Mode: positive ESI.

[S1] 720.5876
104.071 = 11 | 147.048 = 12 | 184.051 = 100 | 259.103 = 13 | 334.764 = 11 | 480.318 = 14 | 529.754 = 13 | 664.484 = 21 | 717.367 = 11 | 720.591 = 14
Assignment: Ion formula probably C40H83NO7P+. Class: Glycerophospholipids. (p = 0.76). Retention time: 321 s.

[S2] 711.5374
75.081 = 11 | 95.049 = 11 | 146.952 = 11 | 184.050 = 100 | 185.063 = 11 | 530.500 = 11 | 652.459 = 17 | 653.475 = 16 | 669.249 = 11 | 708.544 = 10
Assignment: Low-mass fragments fit 75.081 C4H11O+. No confident formula. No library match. Retention time: 387 s.

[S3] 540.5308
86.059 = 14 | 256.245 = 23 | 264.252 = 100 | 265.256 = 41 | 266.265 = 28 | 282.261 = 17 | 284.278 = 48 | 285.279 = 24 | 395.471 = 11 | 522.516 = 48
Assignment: Low-mass fragments fit 86.059 C4H8NO+. No confident formula. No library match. Retention time: 390 s.

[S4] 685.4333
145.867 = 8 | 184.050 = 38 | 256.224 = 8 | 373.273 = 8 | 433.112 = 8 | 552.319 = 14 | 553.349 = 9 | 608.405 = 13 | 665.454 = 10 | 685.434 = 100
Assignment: Ion formula probably C42H63NaO4P+. Another ion of the same compound would help confirm this. Retention time: 403 s.

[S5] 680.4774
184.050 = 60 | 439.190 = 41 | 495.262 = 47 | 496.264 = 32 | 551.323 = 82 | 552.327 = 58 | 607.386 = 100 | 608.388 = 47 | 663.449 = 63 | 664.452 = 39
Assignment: Neutral losses: NH3 to 663.449. Fragment formulas: 663.449 C42H64O4P+, 552.327 C33H47NO4P+, 495.262 C30H40O4P+. Ion formula probably C42H67NO4P+. Retention time: 406 s.

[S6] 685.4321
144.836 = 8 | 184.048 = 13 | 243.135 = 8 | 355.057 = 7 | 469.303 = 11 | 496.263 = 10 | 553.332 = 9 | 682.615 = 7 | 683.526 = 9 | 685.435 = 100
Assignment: Ion formula probably C42H63NaO4P+. Another ion of the same compound would help confirm this. Retention time: 416 s.

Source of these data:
Mass spectrometer: maXis
Method: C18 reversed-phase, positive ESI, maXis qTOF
Run type: pooled QC
Dataset: Cross Sectional CF Sputum Samples
Repository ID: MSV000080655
